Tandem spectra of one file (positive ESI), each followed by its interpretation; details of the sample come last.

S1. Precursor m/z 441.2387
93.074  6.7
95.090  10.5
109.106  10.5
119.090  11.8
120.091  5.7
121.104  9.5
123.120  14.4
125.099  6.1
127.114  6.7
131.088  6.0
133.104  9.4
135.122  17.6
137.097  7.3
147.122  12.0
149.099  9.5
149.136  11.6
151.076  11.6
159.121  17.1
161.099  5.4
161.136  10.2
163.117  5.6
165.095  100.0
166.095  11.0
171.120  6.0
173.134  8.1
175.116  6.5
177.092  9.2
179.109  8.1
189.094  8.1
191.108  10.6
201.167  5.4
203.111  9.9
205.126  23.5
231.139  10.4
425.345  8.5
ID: By mass alone: 173.134 C13H17+, 127.114 C8H15O+. It comes off at 419 s.

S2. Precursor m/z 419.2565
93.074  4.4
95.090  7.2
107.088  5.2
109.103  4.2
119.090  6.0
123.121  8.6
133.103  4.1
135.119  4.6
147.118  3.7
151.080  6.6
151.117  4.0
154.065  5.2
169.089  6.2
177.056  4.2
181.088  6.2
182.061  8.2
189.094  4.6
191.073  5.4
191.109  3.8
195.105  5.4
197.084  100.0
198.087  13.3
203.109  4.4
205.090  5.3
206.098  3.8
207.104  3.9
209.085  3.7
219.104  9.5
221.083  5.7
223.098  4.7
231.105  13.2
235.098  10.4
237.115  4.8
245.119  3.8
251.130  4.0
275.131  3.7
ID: By mass alone: 107.088 C8H11+. Tentative formulas, best first: C23H35N2O5+ 0.15. It comes off at 420 s.

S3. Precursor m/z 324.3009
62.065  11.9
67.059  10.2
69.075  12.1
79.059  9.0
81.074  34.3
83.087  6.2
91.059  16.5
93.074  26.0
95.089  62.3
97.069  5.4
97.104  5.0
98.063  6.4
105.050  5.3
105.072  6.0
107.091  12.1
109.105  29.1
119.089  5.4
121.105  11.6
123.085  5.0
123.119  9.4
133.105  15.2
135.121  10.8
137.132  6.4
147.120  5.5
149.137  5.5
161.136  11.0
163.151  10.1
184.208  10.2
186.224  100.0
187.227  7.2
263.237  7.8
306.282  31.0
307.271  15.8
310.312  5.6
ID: By mass alone: 163.151 C12H19+, 83.087 C6H11+. It comes off at 443 s.

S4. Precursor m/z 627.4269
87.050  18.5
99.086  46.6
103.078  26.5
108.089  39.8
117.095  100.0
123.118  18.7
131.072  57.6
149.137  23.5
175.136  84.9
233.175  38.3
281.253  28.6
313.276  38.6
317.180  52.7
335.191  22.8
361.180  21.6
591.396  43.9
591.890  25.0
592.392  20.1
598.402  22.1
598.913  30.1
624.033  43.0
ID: Losses from the precursor: H2O + NH3 to 592.392. By mass alone: 123.118 C9H15+. It comes off at 464 s.

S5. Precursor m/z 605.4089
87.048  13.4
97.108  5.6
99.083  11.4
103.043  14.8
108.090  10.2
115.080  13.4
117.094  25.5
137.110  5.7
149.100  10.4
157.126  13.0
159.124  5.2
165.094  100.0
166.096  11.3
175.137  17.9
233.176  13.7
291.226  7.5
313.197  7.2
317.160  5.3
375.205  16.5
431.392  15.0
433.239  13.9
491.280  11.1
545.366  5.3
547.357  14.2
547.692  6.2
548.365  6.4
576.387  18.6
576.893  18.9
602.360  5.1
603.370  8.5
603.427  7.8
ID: By mass alone: 159.124 C6H15N4O+, 137.110 C8H13N2+. It comes off at 470 s.

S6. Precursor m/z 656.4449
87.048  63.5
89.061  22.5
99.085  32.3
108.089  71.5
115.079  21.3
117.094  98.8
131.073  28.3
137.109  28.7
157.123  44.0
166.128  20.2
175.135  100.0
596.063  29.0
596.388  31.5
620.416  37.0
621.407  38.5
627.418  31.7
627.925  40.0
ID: Losses from the precursor: H2O + NH3 to 621.407. By mass alone: 137.109 C8H13N2+, 89.061 C4H9O2+. Commonly read as 89.061 (polyethylene glycol unit), though other structures fit. It comes off at 477 s.

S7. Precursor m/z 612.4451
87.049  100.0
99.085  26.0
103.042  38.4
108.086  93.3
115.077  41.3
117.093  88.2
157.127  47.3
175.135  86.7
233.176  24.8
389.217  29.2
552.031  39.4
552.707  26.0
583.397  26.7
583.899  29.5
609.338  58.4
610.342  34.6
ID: By mass alone: 117.093 C6H13O2+, 115.077 C6H11O2+. It comes off at 483 s.

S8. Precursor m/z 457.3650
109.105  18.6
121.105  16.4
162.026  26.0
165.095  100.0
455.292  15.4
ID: Tentative composition C30H49O3+. A better scan would help confirm this. It comes off at 485 s.

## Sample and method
Organism: Mus musculus
MS platform: impact
Run details: material: feces; treatment: uninfected control; extract: 50% methanol; health: healthy; infection phase: post; time: day 3 post-infection; latitude and longitude as deposited: 32.84 N, 117.26 W; method: LC-MS C18 positive ESI, maXis Impact
MassIVE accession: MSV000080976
